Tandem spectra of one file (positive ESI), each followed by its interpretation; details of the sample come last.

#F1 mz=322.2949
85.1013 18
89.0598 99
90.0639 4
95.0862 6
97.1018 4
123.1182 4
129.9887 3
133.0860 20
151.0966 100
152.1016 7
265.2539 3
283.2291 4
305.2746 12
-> [M+NH4]+ of C17H36O4; a weak lead is 2-[2-(2-undecoxyethoxy)ethoxy]ethanol, CCCCCCCCCCCOCCOCCOCCO or something close to it. Class: Organooxygen compounds. (p = 0.68). It comes off at 5.4 min.
Possible structures for C17H36O4 [M+NH4]+ (probability): 2-[2-(2-undecoxyethoxy)ethoxy]ethanol, CCCCCCCCCCCOCCOCCOCCO: 68%; 2-[2-[2-(9-methyldecoxy)ethoxy]ethoxy]ethanol, CC(C)CCCCCCCCOCCOCCOCCO: 7%; not listed: 25%
Fragment ions: 151.0966 = C6H15O4+; 95.0862 = C7H11+; 85.1013 = C6H13+

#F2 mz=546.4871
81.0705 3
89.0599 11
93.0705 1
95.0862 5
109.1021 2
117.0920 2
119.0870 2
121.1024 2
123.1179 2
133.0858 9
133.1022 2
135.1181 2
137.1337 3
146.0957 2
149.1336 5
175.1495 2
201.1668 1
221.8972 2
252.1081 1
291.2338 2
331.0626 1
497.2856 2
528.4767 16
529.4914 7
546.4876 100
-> Ion formula probably C35H64NO3+. (p = 0.80). It comes off at 5.4 min.
Fragment ions: 546.4876 = C35H64NO3+ (precursor); 528.4767 = C35H62NO2+ (loss of H2O); 291.2338 = C19H31O2+; 146.0957 = C10H12N+; 133.1022 = C10H13+; 117.0920 = C6H13O2+; 109.1021 = C8H13+; 95.0862 = C7H11+; 93.0705 = C7H9+; 81.0705 = C6H9+

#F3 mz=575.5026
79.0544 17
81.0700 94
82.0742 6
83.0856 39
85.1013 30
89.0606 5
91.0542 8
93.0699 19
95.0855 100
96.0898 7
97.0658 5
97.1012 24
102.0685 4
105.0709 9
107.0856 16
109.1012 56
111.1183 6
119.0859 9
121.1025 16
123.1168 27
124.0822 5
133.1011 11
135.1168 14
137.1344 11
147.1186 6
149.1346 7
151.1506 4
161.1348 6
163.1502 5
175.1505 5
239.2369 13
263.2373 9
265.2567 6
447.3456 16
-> Ion formula probably C37H67O4+. This spectrum alone may not be enough to confirm it. (p = 0.54). It comes off at 5.5 min.
Fragment ions: 447.3456 = C28H47O4+; 263.2373 = C18H31O+; 239.2369 = C16H31O+; 135.1168 = C10H15+; 133.1011 = C10H13+; 123.1168 = C9H15+; 119.0859 = C9H11+; 109.1012 = C8H13+; 107.0856 = C8H11+; 105.0709 = C8H9+; 97.1012 = C7H13+; 95.0855 = C7H11+; 93.0699 = C7H9+; 91.0542 = C7H7+; 85.1013 = C6H13+; 83.0856 = C6H11+; 81.0700 = C6H9+; 79.0544 = C6H7+

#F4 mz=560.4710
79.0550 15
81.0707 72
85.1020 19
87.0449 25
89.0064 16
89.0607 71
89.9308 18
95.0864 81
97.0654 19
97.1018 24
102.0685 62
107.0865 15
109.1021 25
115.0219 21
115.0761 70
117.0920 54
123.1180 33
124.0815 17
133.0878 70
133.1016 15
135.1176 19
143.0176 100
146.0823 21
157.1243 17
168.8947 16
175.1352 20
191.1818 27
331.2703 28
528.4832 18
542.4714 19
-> Ion formula probably C32H66NO4S+. A better scan would help confirm this. (p = 0.70). It comes off at 5.5 min.
Fragment ions: 175.1352 = C12H17N+•; 135.1176 = C10H15+; 133.1016 = C10H13+; 117.0920 = C6H13O2+; 115.0761 = C6H11O2+; 115.0219 = C5H7OS+; 109.1021 = C8H13+; 107.0865 = C8H11+; 97.1018 = C7H13+; 97.0654 = C6H9O+; 95.0864 = C7H11+; 89.0064 = C3H5OS+; 87.0449 = C4H7O2+; 85.1020 = C6H13+; 81.0707 = C6H9+; 79.0550 = C6H7+

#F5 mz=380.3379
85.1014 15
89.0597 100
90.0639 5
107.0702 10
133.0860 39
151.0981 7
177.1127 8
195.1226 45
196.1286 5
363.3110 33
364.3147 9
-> [M+NH4]+ of C20H42O5; probably 3,6,9,12-Tetraoxatetracosan-1-ol, CCCCCCCCCCCCOCCOCCOCCOCCO or a near isomer. Class: Organooxygen compounds. (p = 0.82). It comes off at 5.5 min.
Possible structures for C20H42O5 [M+NH4]+ (probability): 3,6,9,12-Tetraoxatetracosan-1-ol, CCCCCCCCCCCCOCCOCCOCCOCCO: 82%; 2-[2-[2-[2-(3-methylundecoxy)ethoxy]ethoxy]ethoxy]ethanol, CCCCCCCCC(C)CCOCCOCCOCCOCCO: 6%; not listed: 12%
Fragment ions: 363.3110 = C20H43O5+ (loss of NH3); 195.1226 = C8H19O5+; 107.0702 = C4H11O3+; 85.1014 = C6H13+

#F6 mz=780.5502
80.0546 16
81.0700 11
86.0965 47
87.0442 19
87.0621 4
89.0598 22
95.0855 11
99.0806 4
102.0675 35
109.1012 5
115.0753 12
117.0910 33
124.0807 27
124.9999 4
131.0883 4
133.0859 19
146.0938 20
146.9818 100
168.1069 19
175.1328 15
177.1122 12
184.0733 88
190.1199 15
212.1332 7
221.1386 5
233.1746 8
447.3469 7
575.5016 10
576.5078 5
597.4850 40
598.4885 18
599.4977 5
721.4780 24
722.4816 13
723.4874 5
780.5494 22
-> Ion C42H80NNaO8P+, likely [M+Na]+ of C42H80NO8P; structure open. Class: Glycerophospholipids. (p = 0.77). It comes off at 5.7 min.
Fragment ions: 780.5494 = C42H80NNaO8P+ (precursor); 721.4780 = C39H71NaO8P+ (loss of C3H9N); 233.1746 = C12H25O4+; 190.1199 = C10H17NNaO+; 175.1328 = C9H19O3+; 146.9818 = C2H5NaO4P+; 146.0938 = C8H13NNa+; 117.0910 = C6H13O2+; 115.0753 = C6H11O2+; 109.1012 = C8H13+; 95.0855 = C7H11+; 87.0442 = C4H7O2+; 86.0965 = C5H12N+; 81.0700 = C6H9+

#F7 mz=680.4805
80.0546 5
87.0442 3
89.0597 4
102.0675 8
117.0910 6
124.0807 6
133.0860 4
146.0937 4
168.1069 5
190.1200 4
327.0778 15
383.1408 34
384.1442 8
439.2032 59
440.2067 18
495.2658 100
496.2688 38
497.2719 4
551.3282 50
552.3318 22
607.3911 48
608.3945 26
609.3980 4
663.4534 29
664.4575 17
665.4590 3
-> [M+NH4]+ of C42H63O4P, probably Tris(2,4-di-tert-butylphenyl)phosphate, CC(C)(C)c1ccc(OP(=O)(Oc2ccc(C(C)(C)C)cc2C(C)(C)C)Oc2ccc(C(C)(C)C)cc2C(C)(C)C)c(C(C)(C)C)c1. Class: Organic phosphoric acids and derivatives. (p = 0.84). It comes off at 5.9 min.
Possible structures for C42H63O4P [M+NH4]+ (probability): Tris(2,4-di-tert-butylphenyl)phosphate, CC(C)(C)c1ccc(OP(=O)(Oc2ccc(C(C)(C)C)cc2C(C)(C)C)Oc2ccc(C(C)(C)C)cc2C(C)(C)C)c(C(C)(C)C)c1: 84%; not listed: 16%
Fragment ions: 663.4534 = C42H64O4P+ (loss of NH3); 607.3911 = C38H56O4P+ (loss of C4H11N); 551.3282 = C34H48O4P+; 495.2658 = C30H40O4P+; 439.2032 = C26H32O4P+; 383.1408 = C22H24O4P+; 327.0778 = C18H16O4P+

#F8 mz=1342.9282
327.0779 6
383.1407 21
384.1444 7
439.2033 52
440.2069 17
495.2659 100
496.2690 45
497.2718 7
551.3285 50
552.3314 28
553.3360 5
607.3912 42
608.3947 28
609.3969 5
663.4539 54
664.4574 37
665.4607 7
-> Ion formula probably C84H130NO8P2+. Another ion of the same compound would help confirm this. Much of the strong signal is not assigned to this ion. It comes off at 6.0 min.

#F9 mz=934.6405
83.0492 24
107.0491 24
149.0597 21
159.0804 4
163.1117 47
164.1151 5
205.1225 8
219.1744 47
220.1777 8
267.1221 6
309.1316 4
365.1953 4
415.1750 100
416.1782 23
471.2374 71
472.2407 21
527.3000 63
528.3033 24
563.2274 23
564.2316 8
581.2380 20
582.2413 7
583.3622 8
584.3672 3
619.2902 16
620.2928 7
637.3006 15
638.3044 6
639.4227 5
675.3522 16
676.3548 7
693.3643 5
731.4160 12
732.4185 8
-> [M+NH4]+ of C56H84O10, probably CC(C)(C)c1cc(CCC(=O)OCC(CO)(COC(=O)CCc2cc(C(C)(C)C)c(O)c(C(C)(C)C)c2)COC(=O)CCc2cc(C(C)(C)C)c(O)c(C(C)(C)C)c2)cc(C(C)(C)C)c1O. (p = 0.75). It comes off at 6.0 min.
Possible structures for C56H84O10 [M+NH4]+ (probability): CC(C)(C)c1cc(CCC(=O)OCC(CO)(COC(=O)CCc2cc(C(C)(C)C)c(O)c(C(C)(C)C)c2)COC(=O)CCc2cc(C(C)(C)C)c(O)c(C(C)(C)C)c2)cc(C(C)(C)C)c1O: 75%; not listed: 25%
Fragment ions: 693.3643 = C40H53O10+; 639.4227 = C39H59O7+; 637.3006 = C36H45O10+; 583.3622 = C35H51O7+; 581.2380 = C32H37O10+; 527.3000 = C31H43O7+; 471.2374 = C27H35O7+; 415.1750 = C23H27O7+; 365.1953 = C20H29O6+; 267.1221 = C14H19O5+; 219.1744 = C15H23O+ from *Cc1cc(C(C)(C)C)c(O)c(C(C)(C)C)c1; 205.1225 = C13H17O2+; 163.1117 = C11H15O+; 159.0804 = C11H11O+; 149.0597 = C9H9O2+; 107.0491 = C7H7O+ hydroxybenzyl; 83.0492 = C5H7O+

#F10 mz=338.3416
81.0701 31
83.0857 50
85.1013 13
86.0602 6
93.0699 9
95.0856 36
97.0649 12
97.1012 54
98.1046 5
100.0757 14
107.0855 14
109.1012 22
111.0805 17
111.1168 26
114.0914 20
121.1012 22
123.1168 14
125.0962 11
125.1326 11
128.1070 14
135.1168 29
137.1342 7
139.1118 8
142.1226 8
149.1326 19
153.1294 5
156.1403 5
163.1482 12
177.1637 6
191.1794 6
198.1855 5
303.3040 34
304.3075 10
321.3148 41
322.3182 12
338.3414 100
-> Ion C22H44NO+, likely [M+H]+ of C22H43NO; structure open. Class: Fatty Acyls. (p = 0.98). It comes off at 6.2 min.
Fragment ions: 338.3414 = C22H44NO+ (precursor); 321.3148 = C22H41O+ (loss of NH3); 303.3040 = C22H39+ (loss of H2O + NH3); 198.1855 = C12H24NO+; 177.1637 = C13H21+; 163.1482 = C12H19+; 149.1326 = C11H17+; 142.1226 = C8H16NO+; 139.1118 = C9H15O+; 135.1168 = C10H15+; 128.1070 = C7H14NO+; 125.1326 = C9H17+; 125.0962 = C8H13O+; 123.1168 = C9H15+; 121.1012 = C9H13+; 114.0914 = C6H12NO+; 111.1168 = C8H15+; 111.0805 = C7H11O+; 109.1012 = C8H13+; 107.0855 = C8H11+; 100.0757 = C5H10NO+; 97.1012 = C7H13+; 97.0649 = C6H9O+; 95.0856 = C7H11+; 93.0699 = C7H9+; 86.0602 = C4H8NO+; 85.1013 = C6H13+; 83.0857 = C6H11+; 81.0701 = C6H9+

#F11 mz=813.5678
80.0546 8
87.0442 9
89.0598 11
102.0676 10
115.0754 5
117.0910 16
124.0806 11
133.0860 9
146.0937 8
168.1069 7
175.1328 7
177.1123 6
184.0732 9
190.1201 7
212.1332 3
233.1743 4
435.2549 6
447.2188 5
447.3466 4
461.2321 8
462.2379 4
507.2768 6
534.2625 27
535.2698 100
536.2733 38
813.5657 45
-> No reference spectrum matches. No confident formula. It comes off at 6.2 min.

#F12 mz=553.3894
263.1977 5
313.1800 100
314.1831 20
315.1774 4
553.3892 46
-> Ion C30H58NaO5S+, likely [M+Na]+ of C30H58O5S; structure open. (p = 0.71). It comes off at 6.6 min.
Possible structures for C30H58O5S [M+Na]+ (probability): Didodecyl 3,3'-sulphinylbispropionate, CCCCCCCCCCCCOC(=O)CC[S+]([O-])CCC(=O)OCCCCCCCCCCCC: 37%; not listed: 63%
Fragment ions: 553.3892 = C30H58NaO5S+ (precursor); 313.1800 = C15H30NaO3S+; 263.1977 = C15H28NaO2+

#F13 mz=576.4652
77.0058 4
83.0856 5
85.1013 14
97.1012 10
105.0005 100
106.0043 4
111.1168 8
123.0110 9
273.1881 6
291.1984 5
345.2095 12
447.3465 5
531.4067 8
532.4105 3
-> Ion C32H66NO5S+, likely [M+NH4]+ of C32H62O5S; structure open. Class: Carboxylic acids and derivatives. (p = 0.81). It comes off at 6.6 min.
Possible structures for C32H62O5S [M+NH4]+ (probability): CCCCCCCCCCCCCCOC(=O)CCS(=O)CCC(=O)OCCCCCCCCCCCC (in silico): 19%; not listed: 81%
Fragment ions: 531.4067 = C30H59O5S+ (loss of C2H7N); 291.1984 = C15H31O3S+; 273.1881 = C15H29O2S+; 123.0110 = C3H7O3S+; 111.1168 = C8H15+; 105.0005 = C3H5O2S+; 97.1012 = C7H13+; 85.1013 = C6H13+; 83.0856 = C6H11+

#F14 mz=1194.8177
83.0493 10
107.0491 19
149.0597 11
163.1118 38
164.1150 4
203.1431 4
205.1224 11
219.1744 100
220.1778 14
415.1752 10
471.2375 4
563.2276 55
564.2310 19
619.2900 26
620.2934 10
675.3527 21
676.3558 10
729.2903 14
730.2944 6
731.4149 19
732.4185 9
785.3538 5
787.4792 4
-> [M+NH4]+ of C73H108O12, probably Antioxidant 1010, CC(C)(C)c1cc(CCC(=O)OCC(COC(=O)CCc2cc(C(C)(C)C)c(O)c(C(C)(C)C)c2)(COC(=O)CCc2cc(C(C)(C)C)c(O)c(C(C)(C)C)c2)COC(=O)CCc2cc(C(C)(C)C)c(O)c(C(C)(C)C)c2)cc(C(C)(C)C)c1O. (p = 0.84). It comes off at 6.8 min.
Possible structures for C73H108O12 [M+NH4]+ (probability): Antioxidant 1010, CC(C)(C)c1cc(CCC(=O)OCC(COC(=O)CCc2cc(C(C)(C)C)c(O)c(C(C)(C)C)c2)(COC(=O)CCc2cc(C(C)(C)C)c(O)c(C(C)(C)C)c2)COC(=O)CCc2cc(C(C)(C)C)c(O)c(C(C)(C)C)c2)cc(C(C)(C)C)c1O: 84%; not listed: 16%
Fragment ions: 787.4792 = C48H67O9+; 785.3538 = C45H53O12+; 731.4149 = C44H59O9+; 729.2903 = C41H45O12+; 675.3527 = C40H51O9+; 471.2375 = C27H35O7+; 415.1752 = C23H27O7+; 219.1744 = C15H23O+ from *Cc1cc(C(C)(C)C)c(O)c(C(C)(C)C)c1; 205.1224 = C13H17O2+; 203.1431 = C14H19O+; 163.1118 = C11H15O+; 149.0597 = C9H9O2+; 107.0491 = C7H7O+ hydroxybenzyl; 83.0493 = C5H7O+

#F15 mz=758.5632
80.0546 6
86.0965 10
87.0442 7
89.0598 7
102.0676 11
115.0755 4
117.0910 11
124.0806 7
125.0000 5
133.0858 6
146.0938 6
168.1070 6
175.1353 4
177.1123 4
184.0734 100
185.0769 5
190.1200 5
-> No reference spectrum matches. No confident formula. It comes off at 6.9 min.

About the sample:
Source: Zea mays
Instrument: Q-Exactive
Preparation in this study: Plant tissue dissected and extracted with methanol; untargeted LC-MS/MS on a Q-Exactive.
Treatment: untreated control
Extract: methanol
Material: corn plant tissue
Title: Corn-Bacillus Interaction V
Keywords: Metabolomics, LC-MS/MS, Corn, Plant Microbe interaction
